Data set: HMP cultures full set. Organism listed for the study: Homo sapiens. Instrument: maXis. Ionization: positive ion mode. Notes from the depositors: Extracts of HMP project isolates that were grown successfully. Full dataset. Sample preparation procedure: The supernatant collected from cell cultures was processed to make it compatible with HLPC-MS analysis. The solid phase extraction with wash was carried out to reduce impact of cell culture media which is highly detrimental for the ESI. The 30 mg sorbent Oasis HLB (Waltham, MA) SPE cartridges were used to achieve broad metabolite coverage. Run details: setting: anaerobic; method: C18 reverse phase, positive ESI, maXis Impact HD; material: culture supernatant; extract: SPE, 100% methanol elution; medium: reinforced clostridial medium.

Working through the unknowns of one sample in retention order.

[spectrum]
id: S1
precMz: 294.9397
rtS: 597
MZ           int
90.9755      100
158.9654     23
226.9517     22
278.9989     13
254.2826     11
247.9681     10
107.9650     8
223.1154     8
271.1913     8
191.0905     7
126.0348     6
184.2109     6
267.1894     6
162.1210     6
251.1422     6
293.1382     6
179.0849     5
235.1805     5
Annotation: Reads as inorganic or metal-containing ion. Confidence 0.80.

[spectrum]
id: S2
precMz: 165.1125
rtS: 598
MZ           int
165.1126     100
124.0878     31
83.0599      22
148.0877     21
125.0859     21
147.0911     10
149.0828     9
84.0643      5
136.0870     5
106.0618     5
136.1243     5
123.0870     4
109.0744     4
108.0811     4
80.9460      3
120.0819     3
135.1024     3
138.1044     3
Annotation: Composition C8H13N4+; not identified further. A better scan would help confirm this. Confidence 0.91.
Peak formulas, by exact mass: 83.0599 C4H7N2+; 108.0811 C7H10N+; 124.0878 C6H10N3+; 136.0870 C7H10N3+; 148.0877 C8H10N3+; 149.0828 C7H9N4+; 165.1126 C8H13N4+ precursor

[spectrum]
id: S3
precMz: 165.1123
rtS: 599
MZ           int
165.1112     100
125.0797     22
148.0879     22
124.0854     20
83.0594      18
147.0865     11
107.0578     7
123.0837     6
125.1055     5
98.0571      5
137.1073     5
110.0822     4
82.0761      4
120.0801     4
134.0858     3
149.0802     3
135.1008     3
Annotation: The ion at 83.0594 would be the monomer if this is a proton-bound dimer. Mass differences fit CH2O to 135.1008. Small ions: 137.1073 C8H13N2+, 135.1008 C6H15O3+, 120.0801 C8H10N+.

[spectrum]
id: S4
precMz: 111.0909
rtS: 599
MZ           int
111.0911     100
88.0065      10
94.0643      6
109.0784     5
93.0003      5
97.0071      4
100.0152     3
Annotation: Ion formula probably C6H11N2+. A better scan would help confirm this.

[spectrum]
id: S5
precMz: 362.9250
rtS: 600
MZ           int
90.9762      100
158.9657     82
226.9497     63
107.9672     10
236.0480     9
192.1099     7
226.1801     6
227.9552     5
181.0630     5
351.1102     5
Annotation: Reads as inorganic or metal-containing ion. Confidence 0.80.

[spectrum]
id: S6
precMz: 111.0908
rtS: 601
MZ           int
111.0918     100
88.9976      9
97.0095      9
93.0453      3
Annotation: Ion formula probably C6H11N2+. A better scan would help confirm this.
